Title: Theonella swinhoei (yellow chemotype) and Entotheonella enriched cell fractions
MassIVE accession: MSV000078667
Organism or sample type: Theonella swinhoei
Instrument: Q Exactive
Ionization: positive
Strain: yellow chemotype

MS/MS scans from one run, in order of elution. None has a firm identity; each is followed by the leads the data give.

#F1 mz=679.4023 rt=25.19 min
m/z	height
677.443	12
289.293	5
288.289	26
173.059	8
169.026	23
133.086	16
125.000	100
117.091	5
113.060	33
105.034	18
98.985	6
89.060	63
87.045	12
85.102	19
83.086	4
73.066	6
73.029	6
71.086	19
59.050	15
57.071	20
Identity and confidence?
Fragments with one fitting formula: 89.060 C4H9O2+, 87.045 C4H7O2+, 85.102 C6H13+, 73.029 C3H5O2+, 71.086 C5H11+, 59.050 C3H7O+, 57.071 C4H9+. Commonly read as 89.060 (polyethylene glycol unit), though other structures fit.

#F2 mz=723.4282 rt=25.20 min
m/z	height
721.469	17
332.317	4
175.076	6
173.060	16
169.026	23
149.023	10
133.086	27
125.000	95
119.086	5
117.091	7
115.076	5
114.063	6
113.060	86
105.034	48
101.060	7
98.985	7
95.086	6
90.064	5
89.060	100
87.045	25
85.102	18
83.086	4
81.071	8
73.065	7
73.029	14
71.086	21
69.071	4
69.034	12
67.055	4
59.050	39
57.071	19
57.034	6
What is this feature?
Candidate ion formulas, none certain: C32H68O15P+ (score 0.14, explains 96%). Fragments with one fitting formula: 89.060 C4H9O2+, 87.045 C4H7O2+, 85.102 C6H13+, 81.071 C6H9+, 73.029 C3H5O2+, 71.086 C5H11+, 59.050 C3H7O+, 57.071 C4H9+. Commonly read as 89.060 (polyethylene glycol unit), though other structures fit.

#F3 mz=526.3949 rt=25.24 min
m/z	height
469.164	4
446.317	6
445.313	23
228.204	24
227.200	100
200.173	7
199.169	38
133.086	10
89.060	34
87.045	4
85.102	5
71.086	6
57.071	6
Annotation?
Peaks explained: 227.200 C14H27O2+, 199.169 C12H23O2+. Likely formula C26H52O9 ([M+NH4]+, ion C26H56NO9+).
Chance of each structure for C26H52O9 [M+NH4]+: 0.55 CCCCCCCCCCCC(=O)OCCOCCOCCOCCOCCOCCOCCO; 0.45 none of these

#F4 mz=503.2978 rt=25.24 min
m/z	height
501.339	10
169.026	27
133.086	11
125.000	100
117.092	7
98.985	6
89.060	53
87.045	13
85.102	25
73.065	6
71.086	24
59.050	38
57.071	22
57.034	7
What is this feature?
Peaks explained: 169.026 C4H10O5P+, 125.000 C2H6O4P+, 89.060 C4H9O2+, 85.102 C6H13+, 71.086 C5H11+, 59.050 C3H7O+. [M+H]+ of C22H47O10P; a weak lead is CCCCCCCCCCOCCOCCOCCOCCOCCOCCOP(=O)(O)O or something close to it.
Chance of each structure for C22H47O10P [M+H]+: 0.35 CCCCCCCCCCOCCOCCOCCOCCOCCOCCOP(=O)(O)O; 0.65 none of these

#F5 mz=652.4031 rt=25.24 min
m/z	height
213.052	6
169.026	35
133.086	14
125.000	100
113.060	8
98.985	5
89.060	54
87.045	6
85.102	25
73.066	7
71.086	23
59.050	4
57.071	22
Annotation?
Best ion formula, uncertain: C30H63KNO11+. Another ion of the same compound would help confirm this.

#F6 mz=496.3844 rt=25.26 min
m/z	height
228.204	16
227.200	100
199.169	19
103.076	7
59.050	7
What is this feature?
Fragments: 227.200 C14H27O2+, 199.169 C12H23O2+, 59.050 C3H7O+. [M+NH4]+ of C25H50O8; a weak lead is CCCCCCCCCCCC(=O)OCCOCCOCCOCCOCCOCCOC or something close to it. Class: Fatty Acyls.
Chance of each structure for C25H50O8 [M+NH4]+: 0.60 CCCCCCCCCCCC(=O)OCCOCCOCCOCCOCCOCCOC; 0.40 none of these

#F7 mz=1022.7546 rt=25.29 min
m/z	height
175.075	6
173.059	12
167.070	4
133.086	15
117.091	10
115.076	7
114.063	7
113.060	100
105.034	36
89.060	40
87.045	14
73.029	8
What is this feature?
Best ion formula, uncertain: C51H108NO18+. This spectrum alone may not be enough to confirm it.

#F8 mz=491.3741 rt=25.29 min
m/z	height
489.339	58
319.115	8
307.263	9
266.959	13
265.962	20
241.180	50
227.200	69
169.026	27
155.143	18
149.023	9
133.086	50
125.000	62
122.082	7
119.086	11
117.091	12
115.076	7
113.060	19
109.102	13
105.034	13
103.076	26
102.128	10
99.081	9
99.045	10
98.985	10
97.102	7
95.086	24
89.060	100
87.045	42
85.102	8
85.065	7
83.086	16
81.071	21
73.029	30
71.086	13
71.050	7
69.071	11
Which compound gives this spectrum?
Best ion formula, uncertain: C28H52NaO5+. This spectrum alone may not be enough to confirm it.

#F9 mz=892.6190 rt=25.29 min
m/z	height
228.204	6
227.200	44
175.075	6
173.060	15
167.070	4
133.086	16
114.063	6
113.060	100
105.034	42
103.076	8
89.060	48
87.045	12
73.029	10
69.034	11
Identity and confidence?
Fragment formulas: 227.200 C14H27O2+, 113.060 C6H9O2+, 105.034 C7H5O+, 89.060 C4H9O2+, 87.045 C4H7O2+, 69.034 C4H5O+. [M+NH4]+ of C43H86O17; a weak lead is CCCCCCCCCCCC(=O)OCCOCCOCCOCCOCCOCCOCCOCCOCCOCCOCCOCCOCCOCCOCCOC or something close to it.
Chance of each structure for C43H86O17 [M+NH4]+: 0.58 CCCCCCCCCCCC(=O)OCCOCCOCCOCCOCCOCCOCCOCCOCCOCCOCCOCCOCCOCCOCCOC; 0.42 none of these

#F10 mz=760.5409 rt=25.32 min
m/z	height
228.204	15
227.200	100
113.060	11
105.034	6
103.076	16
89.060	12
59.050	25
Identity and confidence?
Peaks explained: 227.200 C14H27O2+, 103.076 C5H11O2+, 89.060 C4H9O2+, 59.050 C3H7O+. [M+NH4]+ of C37H74O14; a weak lead is CCCCCCCCCCCC(=O)OCCOCCOCCOCCOCCOCCOCCOCCOCCOCCOCCOCCOC or something close to it.
Chance of each structure for C37H74O14 [M+NH4]+: 0.69 CCCCCCCCCCCC(=O)OCCOCCOCCOCCOCCOCCOCCOCCOCCOCCOCCOCCOC; 0.31 none of these

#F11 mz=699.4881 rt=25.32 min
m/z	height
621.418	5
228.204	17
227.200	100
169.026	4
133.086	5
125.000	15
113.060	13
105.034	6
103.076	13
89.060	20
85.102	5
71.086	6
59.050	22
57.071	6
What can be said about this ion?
Assigned ions: 227.200 C14H27O2+, 103.076 C5H11O2+, 89.060 C4H9O2+, 59.050 C3H7O+. [M+H]+ of C35H70O13; a weak lead is CCCCCCCCCCCC(=O)OCCOCCOCCOCCOCCOCCOCCOCCOCCOCCOCCOC or something close to it.
Chance of each structure for C35H70O13 [M+H]+: 0.67 CCCCCCCCCCCC(=O)OCCOCCOCCOCCOCCOCCOCCOCCOCCOCCOCCOC; 0.33 none of these

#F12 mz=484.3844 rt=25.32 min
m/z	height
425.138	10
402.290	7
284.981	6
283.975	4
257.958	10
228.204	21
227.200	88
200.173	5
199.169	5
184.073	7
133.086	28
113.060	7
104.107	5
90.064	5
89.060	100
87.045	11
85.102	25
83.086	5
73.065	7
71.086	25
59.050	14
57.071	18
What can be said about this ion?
Peaks explained: 227.200 C14H27O2+, 89.060 C4H9O2+. [M+NH4]+ of C24H50O8; a weak lead is CCCCCCCCCCOCCOCCOCCOCCOCCOCCOCCO or something close to it.
Chance of each structure for C24H50O8 [M+NH4]+: 0.21 CCCCCCCCCCOCCOCCOCCOCCOCCOCCOCCO; 0.79 none of these

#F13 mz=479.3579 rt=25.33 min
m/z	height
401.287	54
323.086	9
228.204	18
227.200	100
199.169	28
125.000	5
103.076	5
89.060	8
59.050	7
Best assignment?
Fragment formulas: 401.287 C22H41O6+, 227.200 C14H27O2+, 199.169 C12H23O2+, 103.076 C5H11O2+, 89.060 C4H9O2+, 59.050 C3H7O+. [M+H]+ of C25H50O8; a weak lead is CCCCCCCCCCCC(=O)OCCOCCOCCOCCOCCOCCOC or something close to it.
Chance of each structure for C25H50O8 [M+H]+: 0.41 CCCCCCCCCCCC(=O)OCCOCCOCCOCCOCCOCCOC; 0.59 none of these

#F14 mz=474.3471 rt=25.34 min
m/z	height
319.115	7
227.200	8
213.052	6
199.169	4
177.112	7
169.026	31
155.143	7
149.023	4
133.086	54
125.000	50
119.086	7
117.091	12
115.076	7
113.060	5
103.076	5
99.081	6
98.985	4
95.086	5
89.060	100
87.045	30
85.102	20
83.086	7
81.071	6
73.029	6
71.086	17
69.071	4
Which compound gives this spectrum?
Fragments with one fitting formula: 89.060 C4H9O2+, 87.045 C4H7O2+, 85.102 C6H13+, 83.086 C6H11+, 81.071 C6H9+, 73.029 C3H5O2+, 71.086 C5H11+. Commonly read as 89.060 (polyethylene glycol unit), though other structures fit.

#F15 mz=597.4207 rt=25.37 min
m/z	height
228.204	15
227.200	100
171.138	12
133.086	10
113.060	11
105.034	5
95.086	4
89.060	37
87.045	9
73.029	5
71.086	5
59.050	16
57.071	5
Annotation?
Main product ions: 227.200 C14H27O2+, 89.060 C4H9O2+. Best ion formula, uncertain: C30H61O11+.
Chance of each structure for C30H60O11 [M+H]+: 0.28 CCCCCCCCCCCC(=O)OCCOCCOCCOCCOCCOCCOCCOCCOCCO; 0.72 none of these

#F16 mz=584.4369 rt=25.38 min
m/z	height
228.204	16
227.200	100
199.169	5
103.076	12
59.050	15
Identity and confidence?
Main product ions: 227.200 C14H27O2+, 59.050 C3H7O+. Likely CCCCCCCCCCCC(=O)OCCOCCOCCOCCOCCOCCOCCOCCOC or a close isomer (C29H58O10, [M+NH4]+). Class: Fatty Acyls.
Chance of each structure for C29H58O10 [M+NH4]+: 0.73 CCCCCCCCCCCC(=O)OCCOCCOCCOCCOCCOCCOCCOCCOC; 0.27 none of these
